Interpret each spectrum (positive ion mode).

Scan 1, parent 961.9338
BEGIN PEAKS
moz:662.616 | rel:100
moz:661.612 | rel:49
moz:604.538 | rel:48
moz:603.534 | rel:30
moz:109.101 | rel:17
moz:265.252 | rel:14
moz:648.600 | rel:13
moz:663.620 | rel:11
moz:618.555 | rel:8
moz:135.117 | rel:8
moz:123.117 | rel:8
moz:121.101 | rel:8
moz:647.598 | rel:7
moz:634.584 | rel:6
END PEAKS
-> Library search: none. Formula: undetermined. Low-mass fragments fit 135.117 C10H15+, 123.117 C9H15+, 121.101 C9H13+, 109.101 C8H13+. The spectrum may be mixed. RT 21.7 min. Collision energy 30.

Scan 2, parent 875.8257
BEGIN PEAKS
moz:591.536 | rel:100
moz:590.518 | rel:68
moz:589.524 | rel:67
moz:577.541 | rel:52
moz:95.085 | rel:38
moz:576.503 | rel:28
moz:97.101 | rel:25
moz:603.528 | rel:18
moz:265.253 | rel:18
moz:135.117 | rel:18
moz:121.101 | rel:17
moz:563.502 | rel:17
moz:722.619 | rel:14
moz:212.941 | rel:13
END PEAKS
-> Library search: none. Formula: undetermined. Low-mass fragments fit 121.101 C9H13+, 97.101 C7H13+, 95.085 C7H11+. The spectrum may be mixed. RT 21.6 min. Collision energy 30.

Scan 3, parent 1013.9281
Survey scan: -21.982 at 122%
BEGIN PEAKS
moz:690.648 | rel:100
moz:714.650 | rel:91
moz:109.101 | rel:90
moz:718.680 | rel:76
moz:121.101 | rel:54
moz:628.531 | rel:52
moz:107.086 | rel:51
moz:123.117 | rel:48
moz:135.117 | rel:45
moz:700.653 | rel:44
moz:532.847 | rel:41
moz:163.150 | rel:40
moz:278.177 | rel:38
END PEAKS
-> Ion formula C65H122NO6+; adduct and structure open. The selected precursor is its M+1 isotope peak. RT 21.7 min. Collision energy 30.

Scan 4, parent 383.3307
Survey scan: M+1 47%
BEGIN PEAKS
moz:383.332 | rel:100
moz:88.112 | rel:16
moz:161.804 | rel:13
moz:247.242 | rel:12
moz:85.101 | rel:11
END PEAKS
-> Ion formula probably C27H43O+. A better scan would help confirm this. RT 21.7 min. Collision energy 30.

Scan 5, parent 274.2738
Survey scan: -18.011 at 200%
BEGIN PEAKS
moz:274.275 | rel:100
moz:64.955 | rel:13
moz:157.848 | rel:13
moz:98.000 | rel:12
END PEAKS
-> Ion formula probably C16H36NO2+. RT 21.6 min. Collision energy 30.

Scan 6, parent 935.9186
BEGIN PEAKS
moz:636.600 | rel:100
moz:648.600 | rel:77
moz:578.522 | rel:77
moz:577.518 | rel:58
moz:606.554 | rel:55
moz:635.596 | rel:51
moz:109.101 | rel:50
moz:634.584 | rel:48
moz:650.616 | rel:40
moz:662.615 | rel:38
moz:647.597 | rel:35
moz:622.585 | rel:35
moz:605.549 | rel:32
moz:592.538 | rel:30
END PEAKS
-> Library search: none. Formula: undetermined. Low-mass fragments fit 109.101 C8H13+. The spectrum may be mixed. RT 21.7 min. Collision energy 30.

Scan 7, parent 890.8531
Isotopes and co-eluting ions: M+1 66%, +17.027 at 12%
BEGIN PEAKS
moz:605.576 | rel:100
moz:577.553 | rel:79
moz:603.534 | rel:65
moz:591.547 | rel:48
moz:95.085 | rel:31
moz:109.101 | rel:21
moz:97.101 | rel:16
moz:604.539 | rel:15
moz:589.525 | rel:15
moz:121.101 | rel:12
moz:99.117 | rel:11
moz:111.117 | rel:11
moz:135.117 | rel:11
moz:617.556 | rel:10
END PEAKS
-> Ion formula C57H112NO5+; adduct and structure open. RT 21.7 min. Collision energy 30.

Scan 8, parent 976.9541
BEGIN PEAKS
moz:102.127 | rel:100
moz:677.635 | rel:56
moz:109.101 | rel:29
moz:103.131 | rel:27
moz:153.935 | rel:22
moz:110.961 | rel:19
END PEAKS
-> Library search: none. Formula: undetermined. Low-mass fragments fit 109.101 C8H13+, 102.127 C6H16N+. The spectrum may be mixed. RT 21.7 min. Collision energy 30.

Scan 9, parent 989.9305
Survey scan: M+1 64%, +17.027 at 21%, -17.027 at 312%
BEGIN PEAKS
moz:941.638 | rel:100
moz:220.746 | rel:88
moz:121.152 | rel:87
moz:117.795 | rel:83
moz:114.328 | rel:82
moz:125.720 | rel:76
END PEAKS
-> Ion formula C63H122NO6+; adduct and structure open. The selected precursor is its M+1 isotope peak. RT 21.7 min. Collision energy 30.

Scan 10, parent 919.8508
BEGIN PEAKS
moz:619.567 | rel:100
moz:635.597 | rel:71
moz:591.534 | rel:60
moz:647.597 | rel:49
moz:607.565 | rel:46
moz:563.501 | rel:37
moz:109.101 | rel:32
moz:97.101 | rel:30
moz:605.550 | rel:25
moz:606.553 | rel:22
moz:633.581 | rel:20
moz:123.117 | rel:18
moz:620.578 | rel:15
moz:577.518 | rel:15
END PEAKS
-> Ion formula probably C58H112NO6+. The selected precursor is its M+1 isotope peak. The spectrum may be mixed. RT 21.7 min. Collision energy 30.

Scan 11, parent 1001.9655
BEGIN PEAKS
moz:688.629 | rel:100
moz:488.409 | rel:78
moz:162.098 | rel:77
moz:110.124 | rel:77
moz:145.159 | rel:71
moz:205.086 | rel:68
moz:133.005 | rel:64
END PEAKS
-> Ion formula probably C65H126NO5+. The selected precursor is its M+1 isotope peak. The spectrum may be mixed. RT 21.6 min. Collision energy 30.

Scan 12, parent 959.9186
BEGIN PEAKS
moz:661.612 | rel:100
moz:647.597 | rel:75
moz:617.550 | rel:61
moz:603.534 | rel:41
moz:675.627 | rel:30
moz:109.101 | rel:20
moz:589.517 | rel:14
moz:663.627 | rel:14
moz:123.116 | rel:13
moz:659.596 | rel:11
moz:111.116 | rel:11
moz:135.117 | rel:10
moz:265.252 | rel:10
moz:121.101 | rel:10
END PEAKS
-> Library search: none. Formula: undetermined. Low-mass fragments fit 135.117 C10H15+, 123.116 C9H15+, 121.101 C9H13+, 111.116 C8H15+, 109.101 C8H13+. The spectrum may be mixed. RT 21.7 min. Collision energy 30.

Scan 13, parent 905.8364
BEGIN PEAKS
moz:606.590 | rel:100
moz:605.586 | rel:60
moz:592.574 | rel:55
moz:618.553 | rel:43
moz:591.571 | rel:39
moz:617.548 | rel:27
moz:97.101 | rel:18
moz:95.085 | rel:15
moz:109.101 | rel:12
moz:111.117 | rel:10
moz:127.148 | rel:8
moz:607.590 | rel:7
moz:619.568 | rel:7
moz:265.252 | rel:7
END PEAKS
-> Ion formula probably C57H110NO6+. The selected precursor is its M+1 isotope peak. The spectrum may be mixed. RT 21.7 min. Collision energy 30.

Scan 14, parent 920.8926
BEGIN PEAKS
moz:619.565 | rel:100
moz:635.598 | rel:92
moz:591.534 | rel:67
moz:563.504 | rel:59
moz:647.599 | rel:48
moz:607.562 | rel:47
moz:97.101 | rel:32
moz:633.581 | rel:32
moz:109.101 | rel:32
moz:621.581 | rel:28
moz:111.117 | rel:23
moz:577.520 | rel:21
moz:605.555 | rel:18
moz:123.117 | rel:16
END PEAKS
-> Ion formula probably C59H116NO5+. The spectrum may be mixed. RT 21.7 min. Collision energy 30.

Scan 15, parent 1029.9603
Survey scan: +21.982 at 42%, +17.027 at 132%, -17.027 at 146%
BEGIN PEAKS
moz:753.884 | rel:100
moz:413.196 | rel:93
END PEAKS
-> Ion formula probably C66H126NO6+. The selected precursor is its M+1 isotope peak. RT 21.6 min. Collision energy 30.

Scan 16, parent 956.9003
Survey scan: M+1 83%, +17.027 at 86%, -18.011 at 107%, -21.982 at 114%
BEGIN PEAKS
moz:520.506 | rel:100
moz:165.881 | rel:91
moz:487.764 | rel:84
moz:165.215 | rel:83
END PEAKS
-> Ion formula probably C62H118NO5+. Another ion of the same compound would help confirm this. Much of the strong signal is not assigned to this ion. RT 21.7 min. Collision energy 30.

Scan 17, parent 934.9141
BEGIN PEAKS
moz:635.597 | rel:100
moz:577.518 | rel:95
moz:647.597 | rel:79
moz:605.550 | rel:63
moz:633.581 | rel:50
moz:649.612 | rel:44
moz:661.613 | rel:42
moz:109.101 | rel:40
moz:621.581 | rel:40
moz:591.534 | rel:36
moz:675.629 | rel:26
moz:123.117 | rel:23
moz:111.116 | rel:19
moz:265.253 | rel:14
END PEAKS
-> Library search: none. Formula: undetermined. Low-mass fragments fit 123.117 C9H15+, 111.116 C8H15+, 109.101 C8H13+. The spectrum may be mixed. RT 21.7 min. Collision energy 30.

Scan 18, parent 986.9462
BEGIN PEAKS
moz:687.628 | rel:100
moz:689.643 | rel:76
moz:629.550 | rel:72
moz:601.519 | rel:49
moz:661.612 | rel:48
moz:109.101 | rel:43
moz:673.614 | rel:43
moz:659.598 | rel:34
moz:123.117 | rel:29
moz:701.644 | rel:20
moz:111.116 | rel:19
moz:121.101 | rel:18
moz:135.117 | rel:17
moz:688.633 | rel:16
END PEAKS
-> Ion formula probably C64H124NO5+. Another ion of the same compound would help confirm this. The spectrum may be mixed. RT 21.7 min. Collision energy 30.
Fragment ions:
m/z 701.644 C46H85O4+
m/z 689.643 C45H85O4+
m/z 687.628 C45H83O4+
m/z 661.612 C43H81O4+
m/z 135.117 C10H15+
m/z 123.117 C9H15+
m/z 121.101 C9H13+
m/z 111.116 C8H15+
m/z 109.101 C8H13+

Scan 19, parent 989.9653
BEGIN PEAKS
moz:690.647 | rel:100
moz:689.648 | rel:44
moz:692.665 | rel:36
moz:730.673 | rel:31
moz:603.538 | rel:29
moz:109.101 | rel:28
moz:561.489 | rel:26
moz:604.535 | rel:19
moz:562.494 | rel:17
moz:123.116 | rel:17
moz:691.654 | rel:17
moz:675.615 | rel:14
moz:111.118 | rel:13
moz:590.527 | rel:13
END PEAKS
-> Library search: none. Formula: undetermined. Low-mass fragments fit 123.116 C9H15+, 109.101 C8H13+. The spectrum may be mixed. RT 21.7 min. Collision energy 30.

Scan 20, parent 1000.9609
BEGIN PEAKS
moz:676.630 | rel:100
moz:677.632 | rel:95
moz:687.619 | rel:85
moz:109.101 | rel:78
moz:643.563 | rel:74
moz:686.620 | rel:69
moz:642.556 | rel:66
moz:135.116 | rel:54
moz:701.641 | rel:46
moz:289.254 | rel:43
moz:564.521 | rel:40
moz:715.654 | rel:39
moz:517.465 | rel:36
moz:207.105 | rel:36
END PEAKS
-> Ion formula C65H126NO5+; adduct and structure open. A better scan would help confirm this. The spectrum may be mixed. RT 21.6 min. Collision energy 30.

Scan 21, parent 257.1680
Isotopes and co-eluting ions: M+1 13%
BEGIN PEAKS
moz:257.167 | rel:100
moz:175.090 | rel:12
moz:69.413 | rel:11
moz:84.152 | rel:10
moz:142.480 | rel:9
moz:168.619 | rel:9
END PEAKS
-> Ion formula C13H25N2OS+; adduct and structure open. A better scan would help confirm this. RT 21.7 min. Collision energy 30.

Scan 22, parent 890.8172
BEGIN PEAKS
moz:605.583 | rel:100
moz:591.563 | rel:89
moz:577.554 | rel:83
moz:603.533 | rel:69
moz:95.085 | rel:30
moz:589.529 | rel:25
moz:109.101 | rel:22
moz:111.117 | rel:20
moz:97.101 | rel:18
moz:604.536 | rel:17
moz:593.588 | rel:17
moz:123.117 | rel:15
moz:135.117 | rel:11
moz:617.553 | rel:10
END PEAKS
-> Ion formula C56H108NO6+; adduct and structure open. The spectrum may be mixed. RT 21.7 min. Collision energy 30.

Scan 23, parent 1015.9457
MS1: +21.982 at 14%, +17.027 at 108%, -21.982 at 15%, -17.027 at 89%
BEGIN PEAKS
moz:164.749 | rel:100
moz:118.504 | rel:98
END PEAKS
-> Ion formula C65H124NO6+; adduct and structure open. The selected precursor is its M+1 isotope peak. RT 21.7 min. Collision energy 30.

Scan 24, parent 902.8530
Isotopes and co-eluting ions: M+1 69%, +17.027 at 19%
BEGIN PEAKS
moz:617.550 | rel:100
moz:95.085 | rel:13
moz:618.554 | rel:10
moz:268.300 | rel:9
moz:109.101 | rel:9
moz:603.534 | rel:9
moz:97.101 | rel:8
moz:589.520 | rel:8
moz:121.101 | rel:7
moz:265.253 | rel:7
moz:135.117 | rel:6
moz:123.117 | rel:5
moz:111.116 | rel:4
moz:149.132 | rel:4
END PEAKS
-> Ion formula probably C58H112NO5+. RT 21.7 min. Collision energy 30.
Fragment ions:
m/z 617.550 C40H73O4+
m/z 603.534 C39H71O4+
m/z 268.300 C18H38N+
m/z 265.253 C18H33O+
m/z 135.117 C10H15+
m/z 123.117 C9H15+
m/z 121.101 C9H13+
m/z 111.116 C8H15+
m/z 109.101 C8H13+
m/z 97.101 C7H13+
m/z 95.085 C7H11+

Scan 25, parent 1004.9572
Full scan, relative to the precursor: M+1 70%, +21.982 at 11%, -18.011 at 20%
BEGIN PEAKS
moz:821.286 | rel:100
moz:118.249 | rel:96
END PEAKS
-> Ion formula probably C64H126NO6+. A better scan would help confirm this. Much of the strong signal is not assigned to this ion. RT 21.7 min. Collision energy 30.

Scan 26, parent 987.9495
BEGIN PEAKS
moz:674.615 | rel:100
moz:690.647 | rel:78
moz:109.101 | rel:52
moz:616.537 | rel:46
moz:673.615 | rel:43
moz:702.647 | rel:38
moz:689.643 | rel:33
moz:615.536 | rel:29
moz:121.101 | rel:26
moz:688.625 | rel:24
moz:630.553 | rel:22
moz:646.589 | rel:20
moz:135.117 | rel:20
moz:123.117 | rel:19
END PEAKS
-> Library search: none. Formula: undetermined. Low-mass fragments fit 123.117 C9H15+, 121.101 C9H13+, 109.101 C8H13+. The spectrum may be mixed. RT 21.7 min. Collision energy 30.

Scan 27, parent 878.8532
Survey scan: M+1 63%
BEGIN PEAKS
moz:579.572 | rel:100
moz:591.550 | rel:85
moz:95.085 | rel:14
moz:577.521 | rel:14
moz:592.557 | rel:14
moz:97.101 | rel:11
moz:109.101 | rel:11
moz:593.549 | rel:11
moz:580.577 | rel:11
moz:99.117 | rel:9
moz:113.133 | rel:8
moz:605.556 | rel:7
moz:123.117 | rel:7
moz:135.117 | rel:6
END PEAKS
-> Ion formula C56H112NO5+; adduct and structure open. RT 21.7 min. Collision energy 30.

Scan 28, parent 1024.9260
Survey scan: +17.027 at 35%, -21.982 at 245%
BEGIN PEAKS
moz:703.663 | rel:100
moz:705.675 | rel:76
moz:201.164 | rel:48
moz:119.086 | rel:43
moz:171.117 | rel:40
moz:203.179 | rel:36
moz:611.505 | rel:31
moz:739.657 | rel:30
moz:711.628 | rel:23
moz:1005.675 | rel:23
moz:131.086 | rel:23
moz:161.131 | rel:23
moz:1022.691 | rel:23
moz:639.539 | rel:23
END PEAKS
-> Ion formula probably C66H122NO6+. Likely class: Glycerolipids. RT 21.7 min. Collision energy 30.
Fragment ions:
m/z 739.657 C49H87O4+
m/z 711.628 C47H83O4+
m/z 705.675 C46H89O4+
m/z 703.663 C49H85NO+•
m/z 203.179 C15H23+
m/z 201.164 C15H21+
m/z 171.117 C13H15+
m/z 161.131 C12H17+
m/z 131.086 C10H11+
m/z 119.086 C9H11+

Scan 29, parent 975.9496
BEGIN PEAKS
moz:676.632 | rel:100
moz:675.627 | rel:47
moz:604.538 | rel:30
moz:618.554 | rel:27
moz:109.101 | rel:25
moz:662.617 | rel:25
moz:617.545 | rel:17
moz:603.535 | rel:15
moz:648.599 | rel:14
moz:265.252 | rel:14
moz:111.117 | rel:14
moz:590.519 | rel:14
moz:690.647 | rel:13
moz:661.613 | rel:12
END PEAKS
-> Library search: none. Formula: undetermined. Low-mass fragments fit 111.117 C8H15+, 109.101 C8H13+. The spectrum may be mixed. RT 21.7 min. Collision energy 30.

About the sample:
Organism or sample type: Caenorhabditis elegans
MS platform: Thermo Orbitrap ID-X Tribrid
Genotype: wild type
Method: positive mode lipidomics, C18
Time: day 1 adult
Medium: NGM plates with OP50, 51 mM NaCl
Material: whole worms (day 1 adults)
Sample: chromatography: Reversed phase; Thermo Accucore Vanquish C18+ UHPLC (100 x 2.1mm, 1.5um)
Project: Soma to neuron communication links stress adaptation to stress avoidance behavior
